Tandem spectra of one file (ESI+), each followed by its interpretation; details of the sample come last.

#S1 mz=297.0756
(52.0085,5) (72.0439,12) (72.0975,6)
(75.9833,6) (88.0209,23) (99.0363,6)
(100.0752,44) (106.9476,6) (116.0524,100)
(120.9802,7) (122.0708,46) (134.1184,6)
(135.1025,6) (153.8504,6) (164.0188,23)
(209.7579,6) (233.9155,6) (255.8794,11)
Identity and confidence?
Small ions: 122.0708 C6H8N3+, 100.0752 C5H10NO+, 72.0439 C3H6NO+. Eluted at 754 s.

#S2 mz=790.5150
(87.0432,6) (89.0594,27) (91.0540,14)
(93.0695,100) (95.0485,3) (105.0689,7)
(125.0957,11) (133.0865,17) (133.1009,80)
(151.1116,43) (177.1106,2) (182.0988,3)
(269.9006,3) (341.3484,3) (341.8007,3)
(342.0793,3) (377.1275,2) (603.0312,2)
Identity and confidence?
Small ions: 151.1116 C10H15O+, 133.1009 C10H13+, 125.0957 C8H13O+, 93.0695 C7H9+, 91.0540 C7H7+, 89.0594 C4H9O2+. Eluted at 759 s.

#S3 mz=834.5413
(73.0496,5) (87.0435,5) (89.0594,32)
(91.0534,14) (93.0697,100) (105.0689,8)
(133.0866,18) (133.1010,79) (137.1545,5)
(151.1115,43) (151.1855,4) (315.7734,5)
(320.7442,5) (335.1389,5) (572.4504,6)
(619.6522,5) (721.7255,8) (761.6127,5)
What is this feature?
Small ions: 151.1115 C10H15O+, 133.1010 C10H13+, 93.0697 C7H9+, 91.0534 C7H7+, 89.0594 C4H9O2+, 87.0435 C4H7O2+. Eluted at 767 s.

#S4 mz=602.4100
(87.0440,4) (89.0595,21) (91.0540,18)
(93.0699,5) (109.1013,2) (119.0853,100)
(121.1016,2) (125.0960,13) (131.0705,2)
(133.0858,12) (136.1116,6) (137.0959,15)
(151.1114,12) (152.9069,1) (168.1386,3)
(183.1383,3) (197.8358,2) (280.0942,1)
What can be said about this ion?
Tentative formulas, best first: C28H60NO12+ (score 0.60, explains 82%). If right, neutral C28H56O12, [M+NH4]+. Under C28H60NO12+: peaks explained: 151.1114 C10H15O+, 137.0959 C9H13O+, 133.0858 C6H13O3+, 125.0960 C8H13O+, 119.0853 C9H11+, 93.0699 C7H9+, 91.0540 C7H7+, 89.0595 C4H9O2+. Eluted at 785 s.

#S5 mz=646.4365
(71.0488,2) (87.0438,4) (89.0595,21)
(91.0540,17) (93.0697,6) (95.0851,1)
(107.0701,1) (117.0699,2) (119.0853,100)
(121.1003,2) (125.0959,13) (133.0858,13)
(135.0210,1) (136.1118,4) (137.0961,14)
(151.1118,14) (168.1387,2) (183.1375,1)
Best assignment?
Best ion formula, uncertain: C30H64NO13+. The call may need more than this one scan. Eluted at 795 s.
Fragment ions: 87.0438 C4H7O2+; 89.0595 C4H9O2+; 91.0540 C7H7+; 93.0697 C7H9+; 119.0853 C9H11+; 125.0959 C8H13O+; 133.0858 C6H13O3+; 137.0961 C9H13O+; 151.1118 C10H15O+
Ranked candidates for C30H60O13 [M+NH4]+: CCCCCCCC(=O)OCCOCCOCCOCCOCCOCCOCCOCCOCCOCCOCCO, p=0.45; CCCCC(CC)C(=O)OCCOCCOCCOCCOCCOCCOCCOCCOCCOCCOCCO, p=0.05; something else, p=0.50

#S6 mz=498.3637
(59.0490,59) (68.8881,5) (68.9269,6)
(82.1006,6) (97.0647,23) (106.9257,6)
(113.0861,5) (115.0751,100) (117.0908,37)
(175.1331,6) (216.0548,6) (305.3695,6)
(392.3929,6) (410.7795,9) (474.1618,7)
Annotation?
C24H52NO9+; most likely C24H48O9 as [M+NH4]+. No structure assigned. Likely class: Organooxygen compounds. Eluted at 801 s.
Fragment ions: 59.0490 C3H7O+; 97.0647 C6H9O+; 115.0751 C6H11O2+; 117.0908 C6H13O2+; 175.1331 C9H19O3+

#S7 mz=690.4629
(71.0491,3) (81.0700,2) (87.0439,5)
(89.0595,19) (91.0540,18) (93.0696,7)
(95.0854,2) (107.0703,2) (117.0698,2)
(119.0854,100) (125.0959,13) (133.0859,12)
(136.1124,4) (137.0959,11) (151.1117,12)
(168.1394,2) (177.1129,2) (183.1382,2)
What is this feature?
Tentative formulas, best first: C32H68NO14+ (score 0.53, explains 91%). If right, neutral C32H64O14, [M+NH4]+. Under C32H68NO14+: main product ions: 151.1117 C10H15O+, 137.0959 C9H13O+, 133.0859 C6H13O3+, 125.0959 C8H13O+, 119.0854 C9H11+, 93.0696 C7H9+, 91.0540 C7H7+, 89.0595 C4H9O2+, 87.0439 C4H7O2+. Eluted at 803 s.

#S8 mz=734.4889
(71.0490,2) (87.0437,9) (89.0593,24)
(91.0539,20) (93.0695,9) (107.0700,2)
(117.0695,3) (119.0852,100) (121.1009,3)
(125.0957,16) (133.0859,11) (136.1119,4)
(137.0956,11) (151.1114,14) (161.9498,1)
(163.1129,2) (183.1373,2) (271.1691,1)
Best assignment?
Tentative formulas, best first: C34H72NO15+ (score 0.54, explains 93%). If right, neutral C34H68O15, [M+NH4]+. Under C34H72NO15+: peaks explained: 151.1114 C10H15O+, 137.0956 C9H13O+, 133.0859 C6H13O3+, 125.0957 C8H13O+, 119.0852 C9H11+, 93.0695 C7H9+, 91.0539 C7H7+, 89.0593 C4H9O2+, 87.0437 C4H7O2+. Eluted at 813 s.

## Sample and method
Instrument: Q Exactive
Run type: blank
Data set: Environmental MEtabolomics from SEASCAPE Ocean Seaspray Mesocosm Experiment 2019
